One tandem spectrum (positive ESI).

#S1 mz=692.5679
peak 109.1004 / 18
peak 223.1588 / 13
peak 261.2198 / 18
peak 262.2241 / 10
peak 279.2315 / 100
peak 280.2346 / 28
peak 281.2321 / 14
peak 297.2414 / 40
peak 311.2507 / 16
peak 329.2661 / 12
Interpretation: Ion formula probably C37H79N3O6P+. This ion alone may not settle the call. RT = 7.5 min.
Peak assignments: 109.1004 C8H13+; 261.2198 C18H29O+; 279.2315 C18H31O2+; 297.2414 C18H33O3+

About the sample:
Source: Mus musculus
MS platform: maXis
Preparation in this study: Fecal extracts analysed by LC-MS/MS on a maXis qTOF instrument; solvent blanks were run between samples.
Sample metadata: method: maXis qTOF, LC-MS/MS; time: 24 hours; treatment: antibiotics (ampicillin, vancomycin, neomycin, metronidazole) and bile acid gavage; material: feces
Data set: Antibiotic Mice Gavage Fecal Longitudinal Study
